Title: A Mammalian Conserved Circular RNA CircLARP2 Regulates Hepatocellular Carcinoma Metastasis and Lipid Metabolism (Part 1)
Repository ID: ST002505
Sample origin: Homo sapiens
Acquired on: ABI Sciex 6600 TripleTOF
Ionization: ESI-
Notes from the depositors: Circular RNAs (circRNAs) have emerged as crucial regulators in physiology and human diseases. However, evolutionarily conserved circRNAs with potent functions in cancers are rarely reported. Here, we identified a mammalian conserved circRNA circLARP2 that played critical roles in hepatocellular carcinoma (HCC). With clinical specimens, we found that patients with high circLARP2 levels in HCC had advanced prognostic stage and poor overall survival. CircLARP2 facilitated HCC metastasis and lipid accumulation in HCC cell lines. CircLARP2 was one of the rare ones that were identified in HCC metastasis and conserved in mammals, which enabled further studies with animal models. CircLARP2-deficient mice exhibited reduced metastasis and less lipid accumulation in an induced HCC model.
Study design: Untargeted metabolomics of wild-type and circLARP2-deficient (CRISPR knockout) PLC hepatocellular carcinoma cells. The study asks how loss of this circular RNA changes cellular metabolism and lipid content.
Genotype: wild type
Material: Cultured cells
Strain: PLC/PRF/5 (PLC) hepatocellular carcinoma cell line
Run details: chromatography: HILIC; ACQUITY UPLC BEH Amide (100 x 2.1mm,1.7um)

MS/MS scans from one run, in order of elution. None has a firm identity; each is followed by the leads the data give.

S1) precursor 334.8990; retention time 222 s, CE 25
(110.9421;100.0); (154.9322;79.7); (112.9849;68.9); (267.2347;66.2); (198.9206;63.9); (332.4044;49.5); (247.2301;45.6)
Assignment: Likely inorganic or metal-containing ion. Estimated probability 0.65.

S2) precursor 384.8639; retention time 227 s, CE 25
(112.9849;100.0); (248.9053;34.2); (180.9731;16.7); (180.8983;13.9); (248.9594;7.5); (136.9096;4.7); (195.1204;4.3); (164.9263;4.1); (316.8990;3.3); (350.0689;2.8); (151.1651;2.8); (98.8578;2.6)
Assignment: Likely inorganic or metal-containing ion. Estimated probability 0.80. The spectrum may be mixed.

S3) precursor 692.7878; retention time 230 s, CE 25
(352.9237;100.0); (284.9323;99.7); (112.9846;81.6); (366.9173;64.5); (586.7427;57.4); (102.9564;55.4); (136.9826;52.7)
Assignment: Likely inorganic or metal-containing ion. Estimated probability 0.65.

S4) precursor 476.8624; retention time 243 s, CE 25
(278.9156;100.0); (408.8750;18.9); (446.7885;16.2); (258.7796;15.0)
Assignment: Likely inorganic or metal-containing ion. Estimated probability 0.65. The spectrum may be mixed.

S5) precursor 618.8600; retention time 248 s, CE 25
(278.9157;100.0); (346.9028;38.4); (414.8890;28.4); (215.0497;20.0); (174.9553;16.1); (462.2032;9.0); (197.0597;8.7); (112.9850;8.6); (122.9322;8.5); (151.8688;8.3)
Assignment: Likely inorganic or metal-containing ion. Estimated probability 0.80.

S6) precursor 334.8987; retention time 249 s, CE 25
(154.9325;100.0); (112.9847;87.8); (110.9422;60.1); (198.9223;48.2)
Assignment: Likely inorganic or metal-containing ion. Estimated probability 0.80.

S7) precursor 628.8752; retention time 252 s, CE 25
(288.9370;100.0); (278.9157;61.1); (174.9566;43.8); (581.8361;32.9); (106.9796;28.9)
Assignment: Likely inorganic or metal-containing ion. Estimated probability 0.65.

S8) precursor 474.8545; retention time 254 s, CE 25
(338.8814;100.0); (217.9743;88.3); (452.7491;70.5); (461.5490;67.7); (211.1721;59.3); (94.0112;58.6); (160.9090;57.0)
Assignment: Likely inorganic or metal-containing ion. Estimated probability 0.65.
